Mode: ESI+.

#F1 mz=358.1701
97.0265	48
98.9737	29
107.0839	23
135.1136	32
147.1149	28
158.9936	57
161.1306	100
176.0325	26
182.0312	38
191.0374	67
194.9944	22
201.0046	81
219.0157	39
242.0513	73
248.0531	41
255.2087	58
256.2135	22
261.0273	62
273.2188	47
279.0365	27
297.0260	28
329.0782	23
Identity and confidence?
By mass alone: 161.1306 C12H17+, 147.1149 C11H15+. Eluted at 3.5 min.

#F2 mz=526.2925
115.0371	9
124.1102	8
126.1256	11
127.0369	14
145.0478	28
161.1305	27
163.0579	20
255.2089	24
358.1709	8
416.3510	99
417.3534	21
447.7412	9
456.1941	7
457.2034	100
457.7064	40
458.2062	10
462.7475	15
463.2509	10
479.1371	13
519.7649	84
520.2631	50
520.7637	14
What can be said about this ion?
By mass alone: 161.1305 C12H17+, 126.1256 C8H16N+. Eluted at 3.5 min.

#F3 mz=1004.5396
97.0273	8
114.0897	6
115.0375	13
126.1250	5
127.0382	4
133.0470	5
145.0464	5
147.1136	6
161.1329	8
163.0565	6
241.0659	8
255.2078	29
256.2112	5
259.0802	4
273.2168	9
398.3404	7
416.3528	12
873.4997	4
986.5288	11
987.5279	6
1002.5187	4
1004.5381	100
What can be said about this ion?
Likely formula C49H81NO20 ([M+H]+, ion C49H82NO20+). (p = 0.88). Eluted at 3.6 min.
Peak formulas, by exact mass: 1004.5381: precursor; 986.5288: C49H80NO19+; 873.4997: C41H77O19+; 398.3404: C27H44NO+; 273.2168: C19H29O+; 259.0802: C11H15O7+; 255.2078: C19H27+; 133.0470: C5H9O4+; 127.0382: C6H7O3+; 126.1250: C8H16N+; 115.0375: C5H7O3+; 114.0897: C6H12NO+; 97.0273: C5H5O2+

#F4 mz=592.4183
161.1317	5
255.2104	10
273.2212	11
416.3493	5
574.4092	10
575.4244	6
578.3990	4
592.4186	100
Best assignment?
Tentative composition C34H58NO7+. This scan alone may not settle the call. Eluted at 3.7 min.

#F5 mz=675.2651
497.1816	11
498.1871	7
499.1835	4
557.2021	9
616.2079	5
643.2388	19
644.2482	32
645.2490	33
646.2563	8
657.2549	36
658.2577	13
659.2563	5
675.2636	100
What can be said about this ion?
Neutral losses: CH2O to 645.2490. Ranked ion formulas (unconfirmed): C40H39N2O8+ (score 0.08, explains 90%). Eluted at 4.8 min.

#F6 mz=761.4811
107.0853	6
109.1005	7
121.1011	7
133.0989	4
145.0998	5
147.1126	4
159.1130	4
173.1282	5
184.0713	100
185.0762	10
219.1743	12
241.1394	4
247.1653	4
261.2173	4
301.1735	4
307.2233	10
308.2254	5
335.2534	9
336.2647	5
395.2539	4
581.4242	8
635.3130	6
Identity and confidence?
By mass alone: 145.0998 C11H13+, 121.1011 C9H13+, 109.1005 C8H13+, 107.0853 C8H11+. Eluted at 7.5 min.

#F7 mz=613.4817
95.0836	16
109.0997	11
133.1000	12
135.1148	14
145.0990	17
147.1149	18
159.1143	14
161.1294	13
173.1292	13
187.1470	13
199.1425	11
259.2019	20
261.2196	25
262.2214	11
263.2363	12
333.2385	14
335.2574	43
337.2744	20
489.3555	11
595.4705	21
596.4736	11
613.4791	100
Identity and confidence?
Composition C39H65O5+; not identified further. (p = 1.00). Eluted at 8.3 min.
Peak formulas, by exact mass: 613.4791: precursor; 595.4705: C39H63O4+; 489.3555: C30H49O5+; 333.2385: C21H33O3+; 263.2363: C18H31O+; 261.2196: C18H29O+; 259.2019: C18H27O+; 187.1470: C14H19+; 161.1294: C12H17+; 159.1143: C12H15+; 147.1149: C11H15+; 145.0990: C11H13+; 135.1148: C10H15+; 133.1000: C10H13+; 109.0997: C8H13+; 95.0836: C7H11+

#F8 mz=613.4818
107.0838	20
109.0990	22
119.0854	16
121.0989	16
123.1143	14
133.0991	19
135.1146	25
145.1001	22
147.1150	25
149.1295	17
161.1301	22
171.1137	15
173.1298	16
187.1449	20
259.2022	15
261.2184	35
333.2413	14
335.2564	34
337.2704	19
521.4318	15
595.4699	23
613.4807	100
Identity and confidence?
Likely formula C39H64O5 ([M+H]+, ion C39H65O5+). (p = 0.92). Eluted at 8.3 min.
Peak formulas, by exact mass: 613.4807: precursor; 595.4699: C39H63O4+; 521.4318: C36H57O2+; 337.2704: C21H37O3+; 335.2564: C21H35O3+; 333.2413: C21H33O3+; 261.2184: C18H29O+; 259.2022: C18H27O+; 187.1449: C14H19+; 173.1298: C13H17+; 171.1137: C13H15+; 161.1301: C12H17+; 147.1150: C11H15+; 145.1001: C11H13+; 135.1146: C10H15+; 133.0991: C10H13+; 123.1143: C9H15+; 121.0989: C9H13+; 119.0854: C9H11+; 109.0990: C8H13+; 107.0838: C8H11+

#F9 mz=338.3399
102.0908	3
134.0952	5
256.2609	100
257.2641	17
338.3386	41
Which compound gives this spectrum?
Likely N-cyclohexylhexadecanamide, CCCCCCCCCCCCCCCC(=O)NC1CCCCC1 or a close isomer (C22H43NO, [M+H]+). (p = 0.75). Eluted at 8.4 min.
Peak formulas, by exact mass: 338.3386: precursor; 256.2609: C16H34NO+
Candidates for C22H43NO [M+H]+, with the chance of each: N-cyclohexylhexadecanamide, CCCCCCCCCCCCCCCC(=O)NC1CCCCC1, p=0.75; none of these, p=0.25

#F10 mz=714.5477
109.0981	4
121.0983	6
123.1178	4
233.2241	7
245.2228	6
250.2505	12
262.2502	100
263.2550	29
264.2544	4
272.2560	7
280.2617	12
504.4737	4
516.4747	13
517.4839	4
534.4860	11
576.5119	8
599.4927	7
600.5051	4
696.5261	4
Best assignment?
Tentatively the lipid HexCer 34:2;O3 (C40H75NO9, [M+H]+). (p = 0.52). Eluted at 8.7 min.
Peak formulas, by exact mass: 599.4927: C39H67O4+; 576.5119: C33H70NO6+; 534.4860: C34H64NO3+; 516.4747: C34H62NO2+; 504.4737: C33H62NO2+; 280.2617: C18H34NO+; 272.2560: C16H34NO2+; 262.2502: C18H32N+; 250.2505: C17H32N+; 245.2228: C18H29+; 233.2241: C17H29+

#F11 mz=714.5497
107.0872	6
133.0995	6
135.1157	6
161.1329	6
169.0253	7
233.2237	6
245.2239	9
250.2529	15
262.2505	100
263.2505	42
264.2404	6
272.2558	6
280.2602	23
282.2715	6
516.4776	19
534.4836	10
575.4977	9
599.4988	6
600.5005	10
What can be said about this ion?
Tentatively the lipid HexCer 34:2;O3 (C40H75NO9, [M+H]+). (p = 0.50). Eluted at 8.7 min.
Peak formulas, by exact mass: 599.4988: C39H67O4+; 575.4977: C37H67O4+; 534.4836: C34H64NO3+; 280.2602: C18H34NO+; 272.2558: C16H34NO2+; 262.2505: C18H32N+; 245.2239: C18H29+; 233.2237: C17H29+; 135.1157: C10H15+; 133.0995: C10H13+

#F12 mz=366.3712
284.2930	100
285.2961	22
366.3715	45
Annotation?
Tentatively N-cyclohexyloctadecanamide, CCCCCCCCCCCCCCCCCC(=O)NC1CCCCC1 or a related isomer (C24H47NO, [M+H]+). (p = 0.66). Eluted at 9.0 min.
Peak formulas, by exact mass: 366.3715: precursor; 284.2930: C18H38NO+
Candidates for C24H47NO [M+H]+, with the chance of each: N-cyclohexyloctadecanamide, CCCCCCCCCCCCCCCCCC(=O)NC1CCCCC1, p=0.66; none of these, p=0.34

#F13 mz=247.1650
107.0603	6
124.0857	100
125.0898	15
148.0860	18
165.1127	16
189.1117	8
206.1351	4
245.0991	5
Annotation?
Tentative composition C12H19N6+. (p = 0.74). Eluted at 9.2 min.
Peak formulas, by exact mass: 189.1117: C10H13N4+; 165.1127: C8H13N4+; 148.0860: C8H10N3+; 124.0857: C6H10N3+; 107.0603: C6H7N2+

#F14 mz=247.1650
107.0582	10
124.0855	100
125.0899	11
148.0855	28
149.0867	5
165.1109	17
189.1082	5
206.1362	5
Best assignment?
Tentative composition C12H19N6+. (p = 0.74). Eluted at 9.3 min.
Peak formulas, by exact mass: 206.1362: C10H16N5+; 165.1109: C8H13N4+; 148.0855: C8H10N3+; 124.0855: C6H10N3+; 107.0582: C6H7N2+

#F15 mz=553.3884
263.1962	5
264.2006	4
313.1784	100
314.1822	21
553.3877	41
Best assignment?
Likely formula C30H58O5S ([M+Na]+, ion C30H58NaO5S+). (p = 0.71). Eluted at 9.3 min.
Candidates for C30H58O5S [M+Na]+, with the chance of each: Didodecyl 3,3'-sulphinylbispropionate, CCCCCCCCCCCCOC(=O)CC[S+]([O-])CCC(=O)OCCCCCCCCCCCC, p=0.37; none of these, p=0.63

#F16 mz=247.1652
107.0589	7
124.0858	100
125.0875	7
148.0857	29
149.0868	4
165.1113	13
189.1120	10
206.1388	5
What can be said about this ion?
Tentative composition C12H19N6+. (p = 0.74). Eluted at 12.1 min.
Peak formulas, by exact mass: 206.1388: C10H16N5+; 189.1120: C10H13N4+; 165.1113: C8H13N4+; 148.0857: C8H10N3+; 124.0858: C6H10N3+; 107.0589: C6H7N2+

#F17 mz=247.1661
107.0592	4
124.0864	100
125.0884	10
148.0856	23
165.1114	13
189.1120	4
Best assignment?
Tentative composition C12H19N6+. (p = 0.74). Eluted at 12.2 min.
Peak formulas, by exact mass: 189.1120: C10H13N4+; 165.1114: C8H13N4+; 148.0856: C8H10N3+; 124.0864: C6H10N3+; 107.0592: C6H7N2+

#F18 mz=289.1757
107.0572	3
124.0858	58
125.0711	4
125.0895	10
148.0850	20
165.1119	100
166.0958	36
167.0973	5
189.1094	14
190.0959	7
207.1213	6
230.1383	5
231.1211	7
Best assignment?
Ranked ion formulas (unconfirmed): C13H25N2O5+ (score 0.37, explains 73%). Eluted at 12.2 min.

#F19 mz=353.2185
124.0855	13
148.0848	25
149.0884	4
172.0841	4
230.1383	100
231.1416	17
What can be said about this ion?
Reads as magnesium adduct ion (MgC13H35N3O4S+). This scan alone may not settle the call. (p = 0.67). Eluted at 12.2 min.

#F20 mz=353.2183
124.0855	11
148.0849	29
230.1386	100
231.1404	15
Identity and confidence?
Reads as magnesium adduct ion (MgC13H35N3O4S+). This scan alone may not settle the call. (p = 0.67). Eluted at 12.2 min.

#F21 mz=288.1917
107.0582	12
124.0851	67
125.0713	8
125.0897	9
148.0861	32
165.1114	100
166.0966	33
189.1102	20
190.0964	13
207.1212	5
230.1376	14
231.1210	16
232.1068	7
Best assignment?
Tentative composition C14H22N7+. Another ion of the same compound would help confirm this. (p = 0.54). Eluted at 12.2 min.
Peak formulas, by exact mass: 230.1376: C12H16N5+; 189.1102: C10H13N4+; 165.1114: C8H13N4+; 148.0861: C8H10N3+; 124.0851: C6H10N3+; 107.0582: C6H7N2+

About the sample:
Organism: Solanum lycopersicum
Mass spectrometer: maXis
Study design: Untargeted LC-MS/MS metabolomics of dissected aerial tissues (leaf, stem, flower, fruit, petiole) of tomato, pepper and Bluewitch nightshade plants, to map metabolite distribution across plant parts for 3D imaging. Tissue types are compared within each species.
Method: maXis QTOF, C18, positive mode
Material: petiole
Dataset: 3D Nightshade MaXis
MassIVE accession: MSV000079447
